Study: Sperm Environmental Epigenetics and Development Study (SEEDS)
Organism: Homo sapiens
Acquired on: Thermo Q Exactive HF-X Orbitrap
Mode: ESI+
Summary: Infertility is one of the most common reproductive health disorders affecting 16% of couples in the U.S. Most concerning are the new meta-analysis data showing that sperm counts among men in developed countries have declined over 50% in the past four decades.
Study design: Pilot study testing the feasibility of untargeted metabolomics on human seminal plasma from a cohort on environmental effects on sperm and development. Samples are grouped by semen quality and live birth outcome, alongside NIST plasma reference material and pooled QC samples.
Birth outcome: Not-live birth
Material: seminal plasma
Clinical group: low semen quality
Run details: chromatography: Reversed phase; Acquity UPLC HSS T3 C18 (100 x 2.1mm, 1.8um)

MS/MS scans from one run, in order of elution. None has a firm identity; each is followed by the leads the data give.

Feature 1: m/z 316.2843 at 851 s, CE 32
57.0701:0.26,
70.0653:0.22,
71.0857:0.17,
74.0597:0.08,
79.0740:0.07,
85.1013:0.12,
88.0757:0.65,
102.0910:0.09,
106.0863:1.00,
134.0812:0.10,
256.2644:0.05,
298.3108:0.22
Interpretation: Likely formula C18H37NO3 ([M+H]+, ion C18H38NO3+). The spectrum may be mixed.
Peak assignments: 256.2644 = C16H34NO+ (C2H4O2 lost) | 134.0812 = C5H12NO3+ | 106.0863 = C4H12NO2+ | 102.0910 = C5H12NO+ | 88.0757 = C4H10NO+ | 85.1013 = C6H13+ | 74.0597 = C3H8NO+ | 71.0857 = C5H11+ | 70.0653 = C4H8N+ | 57.0701 = C4H9+
Chance of each structure for C18H37NO3 [M+H]+: 25% N,N-bis(2-hydroxyethyl)tetradecanamide, CCCCCCCCCCCCCC(=O)N(CCO)CCO | 75% something else

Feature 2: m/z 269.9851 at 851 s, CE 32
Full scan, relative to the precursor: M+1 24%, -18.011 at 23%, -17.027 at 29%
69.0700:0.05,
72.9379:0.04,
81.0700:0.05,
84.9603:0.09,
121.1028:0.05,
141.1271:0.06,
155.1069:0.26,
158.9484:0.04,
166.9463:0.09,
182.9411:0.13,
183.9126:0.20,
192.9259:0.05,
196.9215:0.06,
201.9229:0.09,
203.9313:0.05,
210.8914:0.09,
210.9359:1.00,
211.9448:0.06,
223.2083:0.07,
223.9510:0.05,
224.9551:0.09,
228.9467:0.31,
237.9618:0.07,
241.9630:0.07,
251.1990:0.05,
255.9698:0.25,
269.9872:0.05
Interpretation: Reads as inorganic or metal-containing ion.

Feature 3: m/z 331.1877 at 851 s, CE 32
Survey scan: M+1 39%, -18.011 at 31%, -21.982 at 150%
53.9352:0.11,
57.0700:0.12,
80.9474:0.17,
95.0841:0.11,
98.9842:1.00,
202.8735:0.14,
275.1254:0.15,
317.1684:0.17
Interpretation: Tentative composition C18H28NaO4+. This scan alone may not settle the call.
Peak assignments: 275.1254 = C14H20NaO4+ (C4H8 lost) | 57.0700 = C4H9+
